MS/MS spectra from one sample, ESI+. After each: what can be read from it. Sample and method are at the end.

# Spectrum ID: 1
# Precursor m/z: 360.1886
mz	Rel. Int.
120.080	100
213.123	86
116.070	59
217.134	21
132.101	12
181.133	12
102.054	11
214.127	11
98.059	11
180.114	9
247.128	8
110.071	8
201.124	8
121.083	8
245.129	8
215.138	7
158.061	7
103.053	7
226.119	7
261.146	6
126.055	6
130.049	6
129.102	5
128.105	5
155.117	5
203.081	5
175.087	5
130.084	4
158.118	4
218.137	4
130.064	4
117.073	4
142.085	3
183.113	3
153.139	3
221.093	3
[M+H]+ of C19H25N3O4; probably Phe-Pro-Pro, NC(Cc1ccccc1)C(=O)N1CCCC1C(=O)N1CCCC1C(=O)O or a near isomer. Estimated probability 0.73. Eluted at 236 s.
Assigned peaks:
- 261.146 C16H21O3+ loss of C3H5N3O
- 245.129 C14H17N2O2+ loss of C5H9NO2
- 226.119 C10H16N3O3+ loss of C9H10O
- 217.134 C13H17N2O+ loss of C6H9NO3
- 215.138 C10H19N2O3+ loss of C9H7NO
- 213.123 C10H17N2O3+ loss of C9H9NO
- 203.081 C11H11N2O2+ loss of C8H15NO2
- 181.133 C10H17N2O+ loss of C9H9NO3
- 175.087 C10H11N2O+ loss of C9H15NO3
- 158.061 C10H8NO+
- 155.117 C8H15N2O+
- 132.101 C6H14NO2+
- 130.084 C6H12NO2+
- 130.049 C5H8NO3+
- 128.105 C7H14NO+
- 126.055 C6H8NO2+
- 120.080 C8H10N+
- 116.070 C5H10NO2+
- 110.071 C5H8N3+
- 103.053 C8H7+
- 102.054 C4H8NO2+
- 98.059 C5H8NO+
Chance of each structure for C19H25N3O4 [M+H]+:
- Phe-Pro-Pro, NC(Cc1ccccc1)C(=O)N1CCCC1C(=O)N1CCCC1C(=O)O (0.73)
- something else (0.27)

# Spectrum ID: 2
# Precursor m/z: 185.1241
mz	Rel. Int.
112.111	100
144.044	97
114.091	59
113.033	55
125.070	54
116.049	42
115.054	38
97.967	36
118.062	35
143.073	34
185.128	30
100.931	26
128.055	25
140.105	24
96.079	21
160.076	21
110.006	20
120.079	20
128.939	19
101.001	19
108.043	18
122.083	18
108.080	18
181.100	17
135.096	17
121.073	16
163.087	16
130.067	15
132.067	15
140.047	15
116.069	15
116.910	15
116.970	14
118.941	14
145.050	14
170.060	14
No formula scored well. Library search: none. Eluted at 199 s.

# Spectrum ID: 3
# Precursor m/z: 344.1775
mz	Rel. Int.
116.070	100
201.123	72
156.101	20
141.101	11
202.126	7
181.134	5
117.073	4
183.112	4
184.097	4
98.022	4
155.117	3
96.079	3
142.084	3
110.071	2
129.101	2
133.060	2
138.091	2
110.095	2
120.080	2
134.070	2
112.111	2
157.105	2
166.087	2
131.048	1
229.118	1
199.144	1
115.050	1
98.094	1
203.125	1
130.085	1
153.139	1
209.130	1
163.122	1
Ion C15H26N3O6+, likely [M+H]+ of C15H25N3O6; structure open. Estimated probability 0.85. Eluted at 223 s.
Assigned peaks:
- 201.123 C9H17N2O3+ loss of C6H9NO3
- 184.097 C9H14NO3+ loss of C6H12N2O3
- 183.112 C9H15N2O2+ loss of C6H11NO4
- 181.134 C10H17N2O+ loss of C5H9NO5
- 156.101 C8H14NO2+ loss of C7H12N2O4
- 141.101 C7H13N2O+
- 116.070 C5H10NO2+
Chance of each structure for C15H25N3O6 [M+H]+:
- Asp-Ile-Pro, CCC(C)C(NC(=O)C(N)CC(=O)O)C(=O)N1CCCC1C(=O)O (0.28)
- Asp-Leu-Pro, CC(C)CC(NC(=O)C(N)CC(=O)O)C(=O)N1CCCC1C(=O)O (0.05)
- something else (0.67)

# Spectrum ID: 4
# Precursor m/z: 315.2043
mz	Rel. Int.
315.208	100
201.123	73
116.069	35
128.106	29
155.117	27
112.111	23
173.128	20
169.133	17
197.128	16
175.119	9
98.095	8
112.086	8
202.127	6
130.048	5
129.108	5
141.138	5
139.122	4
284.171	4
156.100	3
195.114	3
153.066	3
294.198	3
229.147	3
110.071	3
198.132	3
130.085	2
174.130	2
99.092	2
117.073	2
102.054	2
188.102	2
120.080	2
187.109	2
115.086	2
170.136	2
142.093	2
Fragments with one fitting formula: 141.138 C8H17N2+, 116.069 C5H10NO2+, 112.111 C7H14N+, 98.095 C6H12N+. No formula scored well. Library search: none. Eluted at 242 s.

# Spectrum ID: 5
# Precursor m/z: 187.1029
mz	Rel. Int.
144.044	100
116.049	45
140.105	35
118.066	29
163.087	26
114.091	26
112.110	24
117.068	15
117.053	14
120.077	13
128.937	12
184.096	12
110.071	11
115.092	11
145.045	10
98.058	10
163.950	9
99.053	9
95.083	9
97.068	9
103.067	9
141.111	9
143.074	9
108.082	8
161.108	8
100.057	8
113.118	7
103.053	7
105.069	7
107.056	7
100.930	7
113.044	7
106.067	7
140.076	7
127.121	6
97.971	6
Fragments with one fitting formula: 112.110 C7H14N+, 108.082 C7H10N+. No formula scored well. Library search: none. Eluted at 223 s.

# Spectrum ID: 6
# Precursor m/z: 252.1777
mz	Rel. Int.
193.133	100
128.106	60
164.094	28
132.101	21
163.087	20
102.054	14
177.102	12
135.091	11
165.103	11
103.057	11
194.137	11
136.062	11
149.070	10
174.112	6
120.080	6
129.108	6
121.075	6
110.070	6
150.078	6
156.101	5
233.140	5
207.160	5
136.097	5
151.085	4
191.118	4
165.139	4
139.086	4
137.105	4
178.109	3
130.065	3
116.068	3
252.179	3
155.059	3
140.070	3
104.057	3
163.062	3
No formula scored well. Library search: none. Eluted at 231 s.

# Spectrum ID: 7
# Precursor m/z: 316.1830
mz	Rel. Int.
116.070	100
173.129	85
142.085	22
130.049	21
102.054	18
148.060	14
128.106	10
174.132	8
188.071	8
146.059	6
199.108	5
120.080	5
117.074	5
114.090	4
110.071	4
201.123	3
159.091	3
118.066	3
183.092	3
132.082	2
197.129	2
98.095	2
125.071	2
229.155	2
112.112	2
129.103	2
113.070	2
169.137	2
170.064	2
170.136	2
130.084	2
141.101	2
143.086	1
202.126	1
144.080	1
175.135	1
Ion C14H26N3O5+, likely [M+H]+ of C14H25N3O5; structure open. Estimated probability 0.99. Eluted at 205 s.
Assigned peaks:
- 199.108 C9H15N2O3+ loss of C5H11NO2
- 188.071 C11H10NO2+ loss of C3H16N2O3
- 173.129 C8H17N2O2+ loss of C6H9NO3
- 148.060 C5H10NO4+ loss of C9H16N2O
- 146.059 C9H8NO+ loss of C5H18N2O4
- 142.085 C7H12NO2+ loss of C7H14N2O3
- 130.049 C5H8NO3+ loss of C9H18N2O2
- 128.106 C7H14NO+ loss of C7H12N2O4
- 120.080 C8H10N+ loss of C6H16N2O5
- 116.070 C5H10NO2+
- 102.054 C4H8NO2+
Chance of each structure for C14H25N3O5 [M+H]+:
- Thr-Val-Pro, CC(C)C(NC(=O)C(N)C(C)O)C(=O)N1CCCC1C(=O)O (0.13)
- Ser-Ile-Pro, CCC(C)C(NC(=O)C(N)CO)C(=O)N1CCCC1C(=O)O (0.08)
- Ser-Leu-Pro, CC(C)CC(NC(=O)C(N)CO)C(=O)N1CCCC1C(=O)O (0.04)
- something else (0.75)

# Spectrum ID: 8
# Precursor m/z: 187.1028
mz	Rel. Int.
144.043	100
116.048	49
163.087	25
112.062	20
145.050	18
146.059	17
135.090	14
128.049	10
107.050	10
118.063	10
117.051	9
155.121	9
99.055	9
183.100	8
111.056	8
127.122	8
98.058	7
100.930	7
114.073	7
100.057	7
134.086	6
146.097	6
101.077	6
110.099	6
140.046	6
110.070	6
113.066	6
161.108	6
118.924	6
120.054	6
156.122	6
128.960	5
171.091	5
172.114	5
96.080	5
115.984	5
No formula scored well. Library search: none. Eluted at 234 s.

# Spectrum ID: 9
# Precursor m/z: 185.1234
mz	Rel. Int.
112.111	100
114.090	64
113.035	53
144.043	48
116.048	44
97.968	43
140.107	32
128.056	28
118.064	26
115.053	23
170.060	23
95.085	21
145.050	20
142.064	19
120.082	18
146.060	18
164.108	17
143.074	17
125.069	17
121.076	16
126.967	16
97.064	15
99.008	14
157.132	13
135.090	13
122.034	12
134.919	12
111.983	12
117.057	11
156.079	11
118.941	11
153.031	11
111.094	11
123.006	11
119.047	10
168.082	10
Fragments with one fitting formula: 112.111 C7H14N+. No formula scored well. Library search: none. Eluted at 201 s.

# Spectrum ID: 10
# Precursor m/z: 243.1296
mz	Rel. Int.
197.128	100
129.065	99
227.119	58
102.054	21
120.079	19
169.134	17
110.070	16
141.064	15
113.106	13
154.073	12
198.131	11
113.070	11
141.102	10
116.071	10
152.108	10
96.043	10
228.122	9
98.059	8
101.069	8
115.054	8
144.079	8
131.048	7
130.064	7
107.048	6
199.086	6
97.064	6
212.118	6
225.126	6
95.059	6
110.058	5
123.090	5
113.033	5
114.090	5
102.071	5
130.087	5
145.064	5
Ion C11H19N2O4+, likely [M+H]+ of C11H18N2O4; structure open. This scan alone may not settle the call. Estimated probability 0.87. Eluted at 204 s.
Assigned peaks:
- 197.128 C10H17N2O2+ loss of CH2O2
- 169.134 C9H17N2O+ loss of C2H2O3
- 152.108 C9H14NO+ loss of C2H5NO3
- 145.064 C10H9O+ loss of CH10N2O3
- 144.079 C10H10N+ loss of CH9NO4
- 141.102 C7H13N2O+ loss of C4H6O3
- 141.064 C6H9N2O2+ loss of C5H10O2
- 131.048 C9H7O+ loss of C2H12N2O3
- 130.087 C6H12NO2+ loss of C5H7NO2
- 130.064 C9H8N+ loss of C2H11NO4
- 129.065 C5H9N2O2+ loss of C6H10O2
- 123.090 C7H11N2+ loss of C4H8O4
- 120.079 C8H10N+ loss of C3H9NO4
- 116.071 C5H10NO2+ loss of C6H9NO2
- 115.054 C9H7+ loss of C2H12N2O4
- 114.090 C6H12NO+ loss of C5H7NO3
- 113.106 C6H13N2+ loss of C5H6O4
- 113.070 C5H9N2O+ loss of C6H10O3
- 113.033 C4H5N2O2+ loss of C7H14O2
- 110.058 C6H8NO+ loss of C5H11NO3
- 107.048 C7H7O+ loss of C4H12N2O3
- 102.054 C4H8NO2+ loss of C7H11NO2
- 101.069 C4H9N2O+ loss of C7H10O3
- 98.059 C5H8NO+ loss of C6H11NO3
- 97.064 C6H9O+ loss of C5H10N2O3
- 96.043 C5H6NO+ loss of C6H13NO3
- 95.059 C5H7N2+ loss of C6H12O4

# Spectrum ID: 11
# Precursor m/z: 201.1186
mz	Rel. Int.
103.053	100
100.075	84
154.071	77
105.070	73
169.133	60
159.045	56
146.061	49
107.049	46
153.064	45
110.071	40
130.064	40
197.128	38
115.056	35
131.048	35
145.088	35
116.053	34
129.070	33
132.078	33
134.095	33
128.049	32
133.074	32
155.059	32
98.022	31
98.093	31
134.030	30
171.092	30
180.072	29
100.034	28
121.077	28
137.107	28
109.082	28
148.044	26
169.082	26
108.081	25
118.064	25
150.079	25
Fragments with one fitting formula: 137.107 C8H13N2+, 108.081 C7H10N+. No formula scored well. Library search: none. Eluted at 216 s.

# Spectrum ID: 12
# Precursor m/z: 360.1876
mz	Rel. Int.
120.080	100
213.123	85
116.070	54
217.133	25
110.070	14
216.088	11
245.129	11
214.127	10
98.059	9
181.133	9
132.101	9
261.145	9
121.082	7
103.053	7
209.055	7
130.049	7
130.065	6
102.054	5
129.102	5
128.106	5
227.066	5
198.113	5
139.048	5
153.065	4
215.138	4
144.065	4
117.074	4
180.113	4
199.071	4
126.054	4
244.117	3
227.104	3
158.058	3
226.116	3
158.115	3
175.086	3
[M+H]+ of C19H25N3O4; probably Phe-Pro-Pro, NC(Cc1ccccc1)C(=O)N1CCCC1C(=O)N1CCCC1C(=O)O or a near isomer. Estimated probability 0.73. Eluted at 228 s.
Assigned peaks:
- 261.145 C16H21O3+ loss of C3H5N3O
- 245.129 C14H17N2O2+ loss of C5H9NO2
- 227.066 C14H11O3+ loss of C5H15N3O
- 217.133 C13H17N2O+ loss of C6H9NO3
- 213.123 C10H17N2O3+ loss of C9H9NO
- 209.055 C9H9N2O4+ loss of C10H17N
- 181.133 C10H17N2O+ loss of C9H9NO3
- 139.048 C6H7N2O2+
- 132.101 C6H14NO2+
- 130.065 C9H8N+
- 130.049 C5H8NO3+
- 128.106 C7H14NO+
- 120.080 C8H10N+
- 116.070 C5H10NO2+
- 110.070 C5H8N3+
- 103.053 C8H7+
- 102.054 C4H8NO2+
- 98.059 C5H8NO+
Chance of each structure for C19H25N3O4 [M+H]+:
- Phe-Pro-Pro, NC(Cc1ccccc1)C(=O)N1CCCC1C(=O)N1CCCC1C(=O)O (0.73)
- something else (0.27)

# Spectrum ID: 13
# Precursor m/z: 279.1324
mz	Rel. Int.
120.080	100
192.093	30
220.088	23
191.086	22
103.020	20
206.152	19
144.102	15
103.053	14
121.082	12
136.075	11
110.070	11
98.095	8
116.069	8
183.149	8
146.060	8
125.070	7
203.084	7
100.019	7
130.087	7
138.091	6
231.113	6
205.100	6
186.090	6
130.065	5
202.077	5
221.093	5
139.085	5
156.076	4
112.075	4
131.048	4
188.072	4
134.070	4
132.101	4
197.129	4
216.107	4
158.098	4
Fragments with one fitting formula: 116.069 C5H10NO2+, 98.095 C6H12N+. No formula scored well. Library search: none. Eluted at 206 s.

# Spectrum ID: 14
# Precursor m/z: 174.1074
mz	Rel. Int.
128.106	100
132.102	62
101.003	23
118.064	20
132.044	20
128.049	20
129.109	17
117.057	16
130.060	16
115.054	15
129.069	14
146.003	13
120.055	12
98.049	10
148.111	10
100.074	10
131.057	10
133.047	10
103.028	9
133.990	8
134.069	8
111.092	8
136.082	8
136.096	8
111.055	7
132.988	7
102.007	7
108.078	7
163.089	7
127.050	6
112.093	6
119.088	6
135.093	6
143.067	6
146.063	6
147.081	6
Fragments with one fitting formula: 111.092 C6H11N2+. No formula scored well. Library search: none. Eluted at 238 s.

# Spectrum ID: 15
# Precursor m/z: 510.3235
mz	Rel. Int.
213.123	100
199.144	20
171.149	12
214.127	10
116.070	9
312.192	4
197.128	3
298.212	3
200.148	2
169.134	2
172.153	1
[M+H]+ of C25H43N5O6; probably CC(C)C(N)C(=O)NC(C(=O)NC(C(=O)N1CCCC1C(=O)N1CCCC1C(=O)O)C(C)C)C(C)C or a near isomer. Estimated probability 0.78. Eluted at 248 s.
Assigned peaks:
- 312.192 C15H26N3O4+ loss of C10H18N2O2
- 213.123 C10H17N2O3+
- 199.144 C10H19N2O2+
- 171.149 C9H19N2O+
- 116.070 C5H10NO2+
Chance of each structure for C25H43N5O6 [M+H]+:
- CC(C)C(N)C(=O)NC(C(=O)NC(C(=O)N1CCCC1C(=O)N1CCCC1C(=O)O)C(C)C)C(C)C (0.78)
- something else (0.22)

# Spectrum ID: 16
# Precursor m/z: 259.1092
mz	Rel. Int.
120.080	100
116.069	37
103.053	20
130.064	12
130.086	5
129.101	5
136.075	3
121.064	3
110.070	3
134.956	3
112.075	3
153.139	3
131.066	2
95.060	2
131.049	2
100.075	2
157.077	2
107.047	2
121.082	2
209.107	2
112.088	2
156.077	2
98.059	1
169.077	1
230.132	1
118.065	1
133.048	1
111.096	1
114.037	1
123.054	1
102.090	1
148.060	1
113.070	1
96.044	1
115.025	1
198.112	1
Tentative formulas, best first: C11H19N2O3S+ (88% of fragment height). Top candidate: [M+H]+ of C11H18N2O3S. If C11H19N2O3S+: fragments: 130.086 C6H12NO2+, 130.064 C9H8N+, 120.080 C8H10N+, 116.069 C5H10NO2+, 103.053 C8H7+. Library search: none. Eluted at 218 s.

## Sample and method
Sample origin: Photorhabdus or Xenorhabdus
Mass spectrometer: impact
Preparation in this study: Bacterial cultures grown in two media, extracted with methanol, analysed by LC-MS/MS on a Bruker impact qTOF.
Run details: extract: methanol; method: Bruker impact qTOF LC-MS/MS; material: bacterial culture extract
Project: PhotoXeno Thai screen
